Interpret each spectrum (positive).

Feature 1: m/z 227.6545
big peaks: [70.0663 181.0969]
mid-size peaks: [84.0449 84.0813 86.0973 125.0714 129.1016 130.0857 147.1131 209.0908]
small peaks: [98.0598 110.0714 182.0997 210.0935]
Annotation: Unknown. It comes off at 0.4 min.

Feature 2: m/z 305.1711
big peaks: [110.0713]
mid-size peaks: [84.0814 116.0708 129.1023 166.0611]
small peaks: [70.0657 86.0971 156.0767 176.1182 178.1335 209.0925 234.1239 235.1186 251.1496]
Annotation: By mass alone: 156.0767 C6H10N3O2+, 129.1023 C6H13N2O+, 116.0708 C5H10NO2+, 110.0713 C5H8N3+. Possible markers: 110.0713 (histidine immonium). It comes off at 0.5 min.

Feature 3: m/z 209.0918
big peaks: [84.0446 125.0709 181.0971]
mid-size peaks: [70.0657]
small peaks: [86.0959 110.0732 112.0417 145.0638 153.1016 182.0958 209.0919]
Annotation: Best ion formula, uncertain: C10H13N2O3+. Possibly formed in the source. Estimated probability 0.73. It comes off at 0.6 min.
Assigned peaks: 209.0919 C10H13N2O3+ (precursor); 181.0971 C9H13N2O2+; 153.1016 C8H13N2O+; 125.0709 C6H9N2O+; 84.0446 C4H6NO+; 70.0657 C4H8N+

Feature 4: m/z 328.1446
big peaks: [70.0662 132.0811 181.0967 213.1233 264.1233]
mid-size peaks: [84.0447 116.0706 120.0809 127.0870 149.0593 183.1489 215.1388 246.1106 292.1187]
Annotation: By mass alone: 132.0811 C9H10N+, 127.0870 C6H11N2O+, 120.0809 C8H10N+, 116.0706 C5H10NO2+, 84.0447 C4H6NO+. Possible markers: 120.0809 (phenylalanine immonium), 84.0447 (glutamate or glutamine fragment). It comes off at 0.6 min.

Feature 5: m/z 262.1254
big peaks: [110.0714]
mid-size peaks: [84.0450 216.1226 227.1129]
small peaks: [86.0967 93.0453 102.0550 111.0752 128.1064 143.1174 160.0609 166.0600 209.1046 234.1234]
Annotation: By mass alone: 143.1174 C7H15N2O+, 86.0967 C5H12N+. It comes off at 0.7 min.

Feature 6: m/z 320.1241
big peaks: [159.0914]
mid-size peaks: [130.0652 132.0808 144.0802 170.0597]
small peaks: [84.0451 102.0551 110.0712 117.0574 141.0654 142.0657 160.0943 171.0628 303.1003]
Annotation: [M+H]+ of C15H17N3O5; probably Tryptophyl-Aspartate, NC(Cc1c[nH]c2ccccc12)C(=O)NC(CC(=O)O)C(=O)O or a near isomer. Estimated probability 0.74. It comes off at 0.8 min.
Ranked candidates for C15H17N3O5 [M+H]+: Tryptophyl-Aspartate, NC(Cc1c[nH]c2ccccc12)C(=O)NC(CC(=O)O)C(=O)O, p=0.74; none of these, p=0.26
Assigned peaks: 170.0597 C11H8NO+; 159.0914 C10H11N2+; 144.0802 C10H10N+; 142.0657 C10H8N+; 141.0654 C6H9N2O2+; 132.0808 C9H10N+; 130.0652 C9H8N+; 110.0712 C5H8N3+; 102.0551 C4H8NO2+; 84.0451 C4H6NO+

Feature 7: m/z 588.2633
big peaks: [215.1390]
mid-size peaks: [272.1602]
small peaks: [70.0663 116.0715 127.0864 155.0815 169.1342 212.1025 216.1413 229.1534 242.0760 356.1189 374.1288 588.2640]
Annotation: By mass alone: 155.0815 C7H11N2O2+, 127.0864 C6H11N2O+. It comes off at 0.8 min.

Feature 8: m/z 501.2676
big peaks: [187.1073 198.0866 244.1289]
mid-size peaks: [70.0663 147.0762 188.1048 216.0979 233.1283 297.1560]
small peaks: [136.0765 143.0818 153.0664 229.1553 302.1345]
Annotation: By mass alone: 147.0762 C5H11N2O3+, 143.0818 C6H11N2O2+. It comes off at 0.8 min.

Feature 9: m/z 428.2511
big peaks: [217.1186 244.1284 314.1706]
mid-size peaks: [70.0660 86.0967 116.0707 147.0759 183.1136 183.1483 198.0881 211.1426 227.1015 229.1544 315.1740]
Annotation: By mass alone: 147.0759 C5H11N2O3+, 116.0707 C5H10NO2+, 86.0967 C5H12N+. Possible markers: 86.0967 (leucine or isoleucine immonium). It comes off at 1.2 min.

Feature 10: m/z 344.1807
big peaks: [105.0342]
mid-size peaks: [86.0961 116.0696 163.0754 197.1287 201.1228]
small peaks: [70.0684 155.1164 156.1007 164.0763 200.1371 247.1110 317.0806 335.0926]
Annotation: By mass alone: 86.0961 C5H12N+. Possible markers: 86.0961 (leucine or isoleucine immonium). It comes off at 2.0 min.

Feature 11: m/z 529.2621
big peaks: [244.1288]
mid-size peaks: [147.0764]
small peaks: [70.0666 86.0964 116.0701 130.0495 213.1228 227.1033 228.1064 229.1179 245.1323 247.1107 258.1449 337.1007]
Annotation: By mass alone: 147.0764 C5H11N2O3+, 130.0495 C5H8NO3+. It comes off at 2.0 min.

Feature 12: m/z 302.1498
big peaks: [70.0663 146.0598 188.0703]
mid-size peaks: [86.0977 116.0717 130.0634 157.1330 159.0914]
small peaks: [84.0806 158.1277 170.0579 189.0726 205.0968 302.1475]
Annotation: Best ion formula, uncertain: C16H20N3O3+. The call may need more than this one scan. Estimated probability 0.77. It comes off at 2.2 min.
Ranked candidates for C16H19N3O3 [M+H]+: prolyltryptophan, O=C(O)C(Cc1c[nH]c2ccccc12)NC(=O)C1CCCN1, p=0.49; none of these, p=0.51
Assigned peaks: 302.1475 C16H20N3O3+ (precursor); 205.0968 C11H13N2O2+; 188.0703 C11H10NO2+; 159.0914 C10H11N2+; 146.0598 C9H8NO+; 84.0806 C5H10N+

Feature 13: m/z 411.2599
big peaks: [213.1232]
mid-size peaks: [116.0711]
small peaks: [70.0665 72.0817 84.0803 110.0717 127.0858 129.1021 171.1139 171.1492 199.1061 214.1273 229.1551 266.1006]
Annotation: [M+H]+ of C20H34N4O5; probably CC(C)C(N)C(=O)NC(C(=O)N1CCCC1C(=O)N1CCCC1C(=O)O)C(C)C or a near isomer. Likely class: Polypeptides. Estimated probability 0.72. It comes off at 2.3 min.
Ranked candidates for C20H34N4O5 [M+H]+: CC(C)C(N)C(=O)NC(C(=O)N1CCCC1C(=O)N1CCCC1C(=O)O)C(C)C, p=0.72; none of these, p=0.28
Assigned peaks: 266.1006 C11H14N4O4+•; 229.1551 C11H21N2O3+; 213.1232 C10H17N2O3+; 171.1492 C9H19N2O+; 129.1021 C6H13N2O+; 116.0711 C5H10NO2+; 72.0817 C4H10N+

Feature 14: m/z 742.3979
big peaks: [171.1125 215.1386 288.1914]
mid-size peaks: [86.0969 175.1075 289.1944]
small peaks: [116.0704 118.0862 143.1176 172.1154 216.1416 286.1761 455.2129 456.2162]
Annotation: By mass alone: 171.1125 C8H15N2O2+, 143.1176 C7H15N2O+, 118.0862 C5H12NO2+, 116.0704 C5H10NO2+, 86.0969 C5H12N+. Possible markers: 86.0969 (leucine or isoleucine immonium). It comes off at 2.4 min.

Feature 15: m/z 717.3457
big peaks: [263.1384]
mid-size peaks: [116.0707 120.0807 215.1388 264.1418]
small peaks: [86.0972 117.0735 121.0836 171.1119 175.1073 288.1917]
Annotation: By mass alone: 120.0807 C8H10N+, 116.0707 C5H10NO2+. Possible markers: 120.0807 (phenylalanine immonium). It comes off at 2.5 min.

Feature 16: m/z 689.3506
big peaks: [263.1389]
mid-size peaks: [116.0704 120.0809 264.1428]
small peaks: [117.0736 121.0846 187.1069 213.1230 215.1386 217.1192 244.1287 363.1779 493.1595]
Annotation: By mass alone: 120.0809 C8H10N+, 116.0704 C5H10NO2+. Possible markers: 120.0809 (phenylalanine immonium). It comes off at 2.5 min.

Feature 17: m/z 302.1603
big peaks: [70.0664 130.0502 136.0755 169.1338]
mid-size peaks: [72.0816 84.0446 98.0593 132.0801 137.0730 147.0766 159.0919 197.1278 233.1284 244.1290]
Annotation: By mass alone: 169.1338 C9H17N2O+, 159.0919 C10H11N2+, 136.0755 C8H10NO+, 130.0502 C5H8NO3+, 84.0446 C4H6NO+. Possible markers: 159.0919 (tryptophan immonium), 136.0755 (tyrosine immonium), 84.0446 (glutamate or glutamine fragment). It comes off at 2.6 min.

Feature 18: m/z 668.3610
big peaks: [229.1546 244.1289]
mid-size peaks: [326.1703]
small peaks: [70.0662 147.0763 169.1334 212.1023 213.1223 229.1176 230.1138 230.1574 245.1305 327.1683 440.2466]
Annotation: Best ion formula, uncertain: C30H50N7O10+. Estimated probability 0.59. It comes off at 3.1 min.
Assigned peaks: 440.2466 C15H34N7O8+; 326.1703 C15H24N3O5+; 244.1289 C10H18N3O4+; 230.1138 C9H16N3O4+; 229.1546 C11H21N2O3+; 229.1176 C10H17N2O4+; 212.1023 C9H14N3O3+; 169.1334 C9H17N2O+; 147.0763 C5H11N2O3+

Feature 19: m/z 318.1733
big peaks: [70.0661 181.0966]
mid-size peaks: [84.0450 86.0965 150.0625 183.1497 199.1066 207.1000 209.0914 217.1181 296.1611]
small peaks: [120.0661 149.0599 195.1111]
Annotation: By mass alone: 86.0965 C5H12N+. Possible markers: 86.0965 (leucine or isoleucine immonium). It comes off at 3.2 min.

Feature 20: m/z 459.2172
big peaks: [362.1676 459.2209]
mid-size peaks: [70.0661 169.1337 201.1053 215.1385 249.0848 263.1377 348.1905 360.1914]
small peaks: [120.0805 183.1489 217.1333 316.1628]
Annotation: By mass alone: 169.1337 C9H17N2O+, 120.0805 C8H10N+. Possible markers: 120.0805 (phenylalanine immonium). It comes off at 3.2 min.

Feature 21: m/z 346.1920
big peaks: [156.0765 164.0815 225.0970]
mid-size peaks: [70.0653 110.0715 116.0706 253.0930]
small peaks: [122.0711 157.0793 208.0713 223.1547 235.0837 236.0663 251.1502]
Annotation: By mass alone: 156.0765 C6H10N3O2+, 122.0711 C6H8N3+, 116.0706 C5H10NO2+, 110.0715 C5H8N3+, 70.0653 C4H8N+. Possible markers: 110.0715 (histidine immonium), 70.0653 (proline immonium). It comes off at 3.4 min.

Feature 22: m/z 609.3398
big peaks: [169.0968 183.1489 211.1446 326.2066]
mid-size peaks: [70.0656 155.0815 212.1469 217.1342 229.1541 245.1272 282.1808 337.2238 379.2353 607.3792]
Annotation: Best ion formula, uncertain: C32H45N6O6+. Likely class: Carboxylic acids and derivatives. Estimated probability 0.55. It comes off at 3.7 min.
Assigned peaks: 337.2238 C17H29N4O3+; 326.2066 C16H28N3O4+; 282.1808 C14H24N3O3+; 245.1272 C12H15N5O+•; 229.1541 C11H21N2O3+; 217.1342 C13H17N2O+; 211.1446 C11H19N2O2+; 183.1489 C10H19N2O+; 169.0968 C8H13N2O2+; 155.0815 C7H11N2O2+; 70.0656 C4H8N+

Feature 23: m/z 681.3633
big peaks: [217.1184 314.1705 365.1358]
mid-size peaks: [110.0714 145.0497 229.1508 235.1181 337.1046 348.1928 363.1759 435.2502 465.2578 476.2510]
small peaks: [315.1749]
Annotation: By mass alone: 145.0497 C6H9O4+, 110.0714 C5H8N3+. Possible markers: 110.0714 (histidine immonium). It comes off at 3.8 min.

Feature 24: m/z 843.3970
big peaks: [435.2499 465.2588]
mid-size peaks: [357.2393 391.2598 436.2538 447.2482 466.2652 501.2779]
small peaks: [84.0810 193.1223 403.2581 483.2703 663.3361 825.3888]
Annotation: By mass alone: 84.0810 C5H10N+. It comes off at 4.0 min.

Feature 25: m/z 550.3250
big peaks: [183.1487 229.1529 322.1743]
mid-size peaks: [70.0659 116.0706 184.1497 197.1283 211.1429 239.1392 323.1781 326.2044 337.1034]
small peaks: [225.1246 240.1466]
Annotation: By mass alone: 116.0706 C5H10NO2+. It comes off at 4.0 min.

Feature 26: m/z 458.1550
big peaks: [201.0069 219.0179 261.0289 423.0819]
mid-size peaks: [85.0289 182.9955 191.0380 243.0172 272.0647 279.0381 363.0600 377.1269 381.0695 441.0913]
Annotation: By mass alone: 85.0289 C4H5O2+. It comes off at 4.1 min.

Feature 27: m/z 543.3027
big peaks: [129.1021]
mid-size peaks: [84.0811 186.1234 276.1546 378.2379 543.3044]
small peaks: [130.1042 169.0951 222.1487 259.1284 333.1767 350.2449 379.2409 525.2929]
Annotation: By mass alone: 129.1021 C6H13N2O+, 84.0811 C5H10N+. Possible markers: 84.0811 (lysine or pipecolate immonium). It comes off at 4.1 min.

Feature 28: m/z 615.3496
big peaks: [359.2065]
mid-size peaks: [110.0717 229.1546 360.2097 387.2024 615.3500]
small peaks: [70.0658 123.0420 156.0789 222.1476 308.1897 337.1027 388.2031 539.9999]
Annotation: C31H47N6O7+; most likely C31H46N6O7 as [M+H]+. No structure assigned. Estimated probability 0.75. It comes off at 4.9 min.
Assigned peaks: 615.3500 C31H47N6O7+ (precursor); 387.2024 C20H27N4O4+; 337.1027 C15H17N2O7+; 229.1546 C11H21N2O3+; 110.0717 C5H8N3+; 70.0658 C4H8N+

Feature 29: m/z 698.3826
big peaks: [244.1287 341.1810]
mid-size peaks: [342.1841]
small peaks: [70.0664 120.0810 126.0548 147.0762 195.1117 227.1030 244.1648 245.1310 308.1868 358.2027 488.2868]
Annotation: By mass alone: 147.0762 C5H11N2O3+, 120.0810 C8H10N+. It comes off at 4.9 min.

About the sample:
Organism or sample type: Homo sapiens
Mass spectrometer: maXis
Preparation in this study: Stool swabs extracted in 1:9 water:ethanol overnight at -20 C; milk extracted with methanol (1:4), resuspended in 1:1 methanol:water. C18 UHPLC, Bruker maXis HD qToF, positive mode MS/MS.
This injection: clinical group: preterm infant; material: milk feed; method: C18 RP-UHPLC, positive mode, Bruker maXis
Project: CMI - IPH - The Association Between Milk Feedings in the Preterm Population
